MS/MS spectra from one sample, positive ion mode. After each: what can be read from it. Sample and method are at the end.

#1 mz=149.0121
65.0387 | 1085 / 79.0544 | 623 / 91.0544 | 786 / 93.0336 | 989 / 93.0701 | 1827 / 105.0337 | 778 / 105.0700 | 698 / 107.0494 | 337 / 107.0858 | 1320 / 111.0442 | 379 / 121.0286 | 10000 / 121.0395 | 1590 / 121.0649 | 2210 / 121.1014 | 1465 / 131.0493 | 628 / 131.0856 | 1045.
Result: Not annotated. tR 11.3 min.

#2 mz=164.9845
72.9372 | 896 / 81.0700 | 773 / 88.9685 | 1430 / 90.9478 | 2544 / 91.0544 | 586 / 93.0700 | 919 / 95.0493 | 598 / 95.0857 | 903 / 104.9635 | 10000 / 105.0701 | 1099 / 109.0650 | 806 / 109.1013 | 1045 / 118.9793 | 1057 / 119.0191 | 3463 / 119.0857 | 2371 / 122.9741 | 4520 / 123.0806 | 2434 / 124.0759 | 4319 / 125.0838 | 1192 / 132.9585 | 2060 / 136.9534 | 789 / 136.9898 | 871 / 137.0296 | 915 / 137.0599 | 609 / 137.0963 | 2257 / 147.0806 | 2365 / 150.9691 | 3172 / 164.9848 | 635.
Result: Reads as iron adduct ion (FeC3H9O4+). This scan alone may not settle the call. tR 11.3 min.

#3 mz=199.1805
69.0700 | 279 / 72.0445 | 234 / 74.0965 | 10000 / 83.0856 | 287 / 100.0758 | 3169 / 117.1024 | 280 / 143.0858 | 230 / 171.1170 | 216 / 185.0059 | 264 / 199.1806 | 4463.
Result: Tentatively 3-cyclohexyl-1,1-diethylurea, CCN(CC)C(=O)NC1CCCCC1 or a related isomer (C11H22N2O, [M+H]+). Likely class: Organic carbonic acids and derivatives. tR 11.3 min.
Candidates for C11H22N2O [M+H]+, with the chance of each: 28% 3-cyclohexyl-1,1-diethylurea, CCN(CC)C(=O)NC1CCCCC1; 72% not listed
Annotated peaks: 74.0965: C4H12N+; 100.0758: C5H10NO+; 199.1806: precursor

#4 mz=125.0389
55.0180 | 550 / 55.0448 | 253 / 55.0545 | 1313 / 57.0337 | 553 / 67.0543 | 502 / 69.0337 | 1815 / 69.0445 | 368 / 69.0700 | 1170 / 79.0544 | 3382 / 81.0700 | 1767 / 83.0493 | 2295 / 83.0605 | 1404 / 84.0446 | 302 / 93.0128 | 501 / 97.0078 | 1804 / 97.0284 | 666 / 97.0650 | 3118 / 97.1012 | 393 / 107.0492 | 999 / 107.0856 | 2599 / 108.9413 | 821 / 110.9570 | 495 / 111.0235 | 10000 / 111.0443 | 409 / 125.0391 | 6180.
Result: Neutral losses: C2H4 to 97.0078. tR 11.2 min.

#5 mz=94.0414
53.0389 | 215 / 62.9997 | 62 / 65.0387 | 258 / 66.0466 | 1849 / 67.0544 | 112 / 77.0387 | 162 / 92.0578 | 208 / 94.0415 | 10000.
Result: Neutral losses: CO to 66.0466. Low-mass fragments fit 77.0387 C6H5+, 65.0387 C5H5+, 53.0389 C4H5+. tR 11.3 min.

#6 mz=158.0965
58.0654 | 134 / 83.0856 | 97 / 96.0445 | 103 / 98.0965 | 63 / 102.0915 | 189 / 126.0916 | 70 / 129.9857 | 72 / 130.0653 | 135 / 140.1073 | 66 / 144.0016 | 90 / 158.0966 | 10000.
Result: Tentative composition C11H12N+. tR 11.2 min.

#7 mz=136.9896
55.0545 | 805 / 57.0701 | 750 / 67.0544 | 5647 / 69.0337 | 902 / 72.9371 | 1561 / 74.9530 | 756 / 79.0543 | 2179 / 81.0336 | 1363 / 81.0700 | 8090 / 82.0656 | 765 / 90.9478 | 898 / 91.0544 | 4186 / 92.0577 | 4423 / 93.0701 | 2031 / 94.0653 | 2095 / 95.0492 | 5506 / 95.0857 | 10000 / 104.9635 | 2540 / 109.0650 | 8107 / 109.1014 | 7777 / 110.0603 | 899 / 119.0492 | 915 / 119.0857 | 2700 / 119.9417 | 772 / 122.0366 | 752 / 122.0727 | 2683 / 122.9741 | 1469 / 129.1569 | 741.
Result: Neutral losses: CH4O to 104.9635. tR 11.3 min.

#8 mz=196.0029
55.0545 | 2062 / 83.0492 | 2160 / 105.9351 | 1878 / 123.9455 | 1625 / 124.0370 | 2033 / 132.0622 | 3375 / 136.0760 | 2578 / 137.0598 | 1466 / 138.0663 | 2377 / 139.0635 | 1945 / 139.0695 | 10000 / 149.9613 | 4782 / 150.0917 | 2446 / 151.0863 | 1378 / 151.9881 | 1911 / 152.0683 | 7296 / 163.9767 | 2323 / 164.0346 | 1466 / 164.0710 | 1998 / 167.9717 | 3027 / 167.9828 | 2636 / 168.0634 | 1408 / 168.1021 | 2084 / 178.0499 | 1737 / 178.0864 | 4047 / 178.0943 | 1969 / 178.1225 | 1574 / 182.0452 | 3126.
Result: Reads as iron adduct ion (FeC4H12O5+). This scan alone may not settle the call. tR 11.3 min.

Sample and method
Acquired on: Q Exactive HF
Setting: river, Luxembourg monitoring
Material: river surface water
Extract: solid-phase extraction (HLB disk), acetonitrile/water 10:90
Method: LC-HRMS Q Exactive HF, positive mode
Project: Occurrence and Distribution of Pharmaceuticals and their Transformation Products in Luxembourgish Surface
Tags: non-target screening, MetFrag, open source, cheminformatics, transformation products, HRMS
